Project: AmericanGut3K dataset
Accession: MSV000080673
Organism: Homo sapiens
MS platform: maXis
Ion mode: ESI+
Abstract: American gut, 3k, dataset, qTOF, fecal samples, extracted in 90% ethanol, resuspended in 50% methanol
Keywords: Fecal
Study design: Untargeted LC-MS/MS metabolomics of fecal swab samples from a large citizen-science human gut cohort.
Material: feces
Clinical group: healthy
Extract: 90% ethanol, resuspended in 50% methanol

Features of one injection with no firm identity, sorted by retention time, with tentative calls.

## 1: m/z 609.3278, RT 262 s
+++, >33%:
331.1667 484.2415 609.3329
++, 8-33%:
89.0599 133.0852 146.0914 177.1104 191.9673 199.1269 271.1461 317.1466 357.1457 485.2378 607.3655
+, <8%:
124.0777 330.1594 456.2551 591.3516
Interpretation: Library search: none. Formula: undetermined. Fragments with one fitting formula: 146.0914 C5H12N3O2+, 89.0599 C4H9O2+.

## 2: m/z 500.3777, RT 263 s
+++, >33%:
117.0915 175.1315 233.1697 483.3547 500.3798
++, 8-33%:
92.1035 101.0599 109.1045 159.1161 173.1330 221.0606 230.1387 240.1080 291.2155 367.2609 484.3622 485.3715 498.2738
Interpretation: Ion formula C24H54NO9+; adduct and structure open. A better scan would help confirm this.

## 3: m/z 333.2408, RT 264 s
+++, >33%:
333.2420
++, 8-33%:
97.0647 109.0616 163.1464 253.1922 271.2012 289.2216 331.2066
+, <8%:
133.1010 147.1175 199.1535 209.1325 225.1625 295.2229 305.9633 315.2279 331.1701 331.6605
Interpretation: Tentative composition C21H33O3+. A better scan would help confirm this.

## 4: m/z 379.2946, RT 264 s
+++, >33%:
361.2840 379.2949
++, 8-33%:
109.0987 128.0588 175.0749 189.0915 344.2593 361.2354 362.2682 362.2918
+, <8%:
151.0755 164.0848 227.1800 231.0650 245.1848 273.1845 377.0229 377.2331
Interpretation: Tentative composition C22H39N2O3+.
Fragment ions: 379.2949 = C22H39N2O3+ (precursor) | 362.2918 = C22H38N2O2+• | 362.2682 = C22H36NO3+ (NH3 lost) | 361.2840 = C22H37N2O2+ (H2O lost) | 344.2593 = C22H34NO2+ (H2O + NH3 lost) | 245.1848 = C12H25N2O3+ | 189.0915 = C12H13O2+ | 175.0749 = C11H11O2+ | 151.0755 = C9H11O2+

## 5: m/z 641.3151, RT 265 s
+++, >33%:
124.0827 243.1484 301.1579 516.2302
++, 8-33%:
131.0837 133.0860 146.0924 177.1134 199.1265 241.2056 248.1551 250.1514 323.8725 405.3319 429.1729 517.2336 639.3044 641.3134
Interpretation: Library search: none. Formula: undetermined.

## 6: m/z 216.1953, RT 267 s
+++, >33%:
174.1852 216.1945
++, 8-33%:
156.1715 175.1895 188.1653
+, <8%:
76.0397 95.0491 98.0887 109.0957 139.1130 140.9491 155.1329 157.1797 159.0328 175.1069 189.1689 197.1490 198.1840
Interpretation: Tentative composition C12H26NO2+.

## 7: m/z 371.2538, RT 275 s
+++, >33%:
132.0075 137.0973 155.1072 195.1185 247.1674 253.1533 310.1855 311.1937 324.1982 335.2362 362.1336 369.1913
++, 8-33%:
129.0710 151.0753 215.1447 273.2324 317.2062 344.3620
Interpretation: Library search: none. Formula: undetermined. Fragments with one fitting formula: 155.1072 C9H15O2+.

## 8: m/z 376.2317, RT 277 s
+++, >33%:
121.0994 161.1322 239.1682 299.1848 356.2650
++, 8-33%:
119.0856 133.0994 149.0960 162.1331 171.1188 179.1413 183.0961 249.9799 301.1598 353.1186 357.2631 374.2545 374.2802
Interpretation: Ion formula C18H34NO7+; adduct and structure open. A better scan would help confirm this.

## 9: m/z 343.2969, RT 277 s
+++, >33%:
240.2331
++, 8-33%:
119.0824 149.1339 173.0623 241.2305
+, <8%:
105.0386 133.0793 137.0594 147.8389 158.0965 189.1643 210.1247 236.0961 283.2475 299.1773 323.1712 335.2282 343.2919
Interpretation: Ion formula C19H39N2O3+; adduct and structure open. A better scan would help confirm this.

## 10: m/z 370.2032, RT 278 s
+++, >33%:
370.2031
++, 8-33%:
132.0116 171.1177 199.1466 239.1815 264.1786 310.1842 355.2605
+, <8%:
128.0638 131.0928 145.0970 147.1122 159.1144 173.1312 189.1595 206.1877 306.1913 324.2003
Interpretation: Tentative composition C19H32NO4S+. A better scan would help confirm this.

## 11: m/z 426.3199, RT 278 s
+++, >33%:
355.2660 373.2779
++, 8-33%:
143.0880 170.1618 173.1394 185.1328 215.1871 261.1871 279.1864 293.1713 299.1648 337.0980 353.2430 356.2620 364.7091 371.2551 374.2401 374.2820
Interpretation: Ion formula C24H44NO5+; adduct and structure open. Some main peaks are unassigned, so the spectrum may be mixed.

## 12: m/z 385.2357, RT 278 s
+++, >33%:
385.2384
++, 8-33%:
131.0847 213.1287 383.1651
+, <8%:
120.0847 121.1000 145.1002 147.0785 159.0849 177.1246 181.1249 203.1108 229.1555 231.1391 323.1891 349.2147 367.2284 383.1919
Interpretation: Tentative composition C24H33O4+.

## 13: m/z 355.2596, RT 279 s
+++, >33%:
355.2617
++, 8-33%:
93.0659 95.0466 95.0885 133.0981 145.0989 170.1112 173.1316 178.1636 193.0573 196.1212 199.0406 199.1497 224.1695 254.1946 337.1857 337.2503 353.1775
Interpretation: Tentative composition C22H36NaO2+. A better scan would help confirm this.

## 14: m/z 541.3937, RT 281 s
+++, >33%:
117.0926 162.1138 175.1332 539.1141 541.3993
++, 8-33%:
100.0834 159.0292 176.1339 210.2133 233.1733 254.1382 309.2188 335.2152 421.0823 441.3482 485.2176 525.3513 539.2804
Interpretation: Tentative composition C27H57O10+. Some main peaks are unassigned, so the spectrum may be mixed.

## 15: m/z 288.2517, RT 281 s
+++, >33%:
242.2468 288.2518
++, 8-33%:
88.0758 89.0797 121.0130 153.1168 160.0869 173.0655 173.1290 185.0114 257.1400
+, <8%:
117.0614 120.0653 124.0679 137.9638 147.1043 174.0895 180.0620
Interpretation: Ion formula C16H34NO3+; adduct and structure open. A better scan would help confirm this.

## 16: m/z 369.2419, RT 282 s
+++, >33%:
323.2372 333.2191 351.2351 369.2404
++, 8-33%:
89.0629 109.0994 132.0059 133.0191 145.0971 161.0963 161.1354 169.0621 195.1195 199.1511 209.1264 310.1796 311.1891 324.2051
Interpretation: Tentative composition C24H33O3+. Some main peaks are unassigned, so the spectrum may be mixed.

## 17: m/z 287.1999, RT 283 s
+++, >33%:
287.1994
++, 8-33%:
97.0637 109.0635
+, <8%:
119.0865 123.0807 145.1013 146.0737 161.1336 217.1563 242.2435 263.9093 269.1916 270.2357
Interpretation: Ion formula C19H27O2+; adduct and structure open. A better scan would help confirm this.
Fragment ions: 287.1994 = C19H27O2+ (precursor) | 145.1013 = C11H13+ | 123.0807 = C8H11O+ | 109.0635 = C7H9O+ | 97.0637 = C6H9O+
Possible structures (probability): 4-Androstene-3,17-dione, CC12CCC3C(CCC4=CC(=O)CCC43C)C1CCC2=O as [M+H]+: 0.22 | CC12CCC3C(CCC4=CC(=O)CCC43C)C1=CCC2O as [M+H]+: 0.07 | C#CC(O)C1(C)CCC2C(CCC3=CC(=O)CCC32C)C1 as [M+H]+: 0.06 | 11beta,17beta-dihydroxyandrost-4-ene-3-one, CC12CCC(=O)C=C1CCC1C2C(O)CC2(C)C(O)CCC12 as [M+H-H2O]+: 0.05 | CC1C(=O)CCC2C1CC1C2CCC2=CC(=O)CCC21C as [M+H]+: 0.05 | not listed: 0.55

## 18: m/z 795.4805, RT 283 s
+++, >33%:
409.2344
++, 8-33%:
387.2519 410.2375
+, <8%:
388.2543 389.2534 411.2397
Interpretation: Tentative composition C48H68NaO8+. Class: Steroids and steroid derivatives.
Fragment ions: 389.2534 = C20H37O7+

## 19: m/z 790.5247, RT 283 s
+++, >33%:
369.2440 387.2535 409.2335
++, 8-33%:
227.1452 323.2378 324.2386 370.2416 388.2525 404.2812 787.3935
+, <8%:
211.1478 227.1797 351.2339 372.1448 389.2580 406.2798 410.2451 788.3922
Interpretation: Tentative composition C48H72NO8+. This ion alone may not settle the call.
Fragment ions: 410.2451 = C29H32NO+ | 409.2335 = C26H33O4+ | 406.2798 = C20H40NO7+ | 387.2535 = C24H35O4+ | 372.1448 = C20H22NO6+ | 370.2416 = C16H36NO8+ | 369.2440 = C27H31N+• | 323.2378 = C23H31O+ | 227.1797 = C17H23+ | 211.1478 = C16H19+

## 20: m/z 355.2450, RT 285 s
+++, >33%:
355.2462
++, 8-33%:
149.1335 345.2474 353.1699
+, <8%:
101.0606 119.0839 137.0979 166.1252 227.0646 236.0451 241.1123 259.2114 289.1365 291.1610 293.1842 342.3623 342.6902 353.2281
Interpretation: Tentative composition C18H36NaO5+. This ion alone may not settle the call.

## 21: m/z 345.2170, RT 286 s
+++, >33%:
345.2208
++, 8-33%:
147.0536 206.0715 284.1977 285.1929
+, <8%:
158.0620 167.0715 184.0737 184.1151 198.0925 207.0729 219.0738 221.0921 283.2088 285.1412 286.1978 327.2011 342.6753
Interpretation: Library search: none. Formula: undetermined.

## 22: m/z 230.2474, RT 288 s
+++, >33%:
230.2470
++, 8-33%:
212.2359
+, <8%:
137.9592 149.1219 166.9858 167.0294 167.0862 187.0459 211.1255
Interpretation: Tentative composition C14H32NO+.

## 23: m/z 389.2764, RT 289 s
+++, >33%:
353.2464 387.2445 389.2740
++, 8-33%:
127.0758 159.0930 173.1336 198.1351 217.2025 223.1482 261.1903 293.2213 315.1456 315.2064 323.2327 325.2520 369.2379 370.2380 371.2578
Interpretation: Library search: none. Formula: undetermined. Fragments with one fitting formula: 127.0758 C7H11O2+.

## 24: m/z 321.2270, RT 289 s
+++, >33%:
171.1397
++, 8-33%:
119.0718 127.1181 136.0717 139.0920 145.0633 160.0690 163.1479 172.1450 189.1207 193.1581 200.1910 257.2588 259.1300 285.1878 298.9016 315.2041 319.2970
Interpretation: Ion formula C16H33O6+; adduct and structure open. A better scan would help confirm this. Some main peaks are unassigned, so the spectrum may be mixed.

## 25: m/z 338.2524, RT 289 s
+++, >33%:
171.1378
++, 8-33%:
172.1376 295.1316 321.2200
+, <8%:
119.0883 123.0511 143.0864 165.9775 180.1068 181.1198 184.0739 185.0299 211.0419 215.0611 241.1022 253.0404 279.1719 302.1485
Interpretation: Tentative composition C16H36NO6+. This ion alone may not settle the call.
Fragment ions: 171.1378 = C10H19O2+
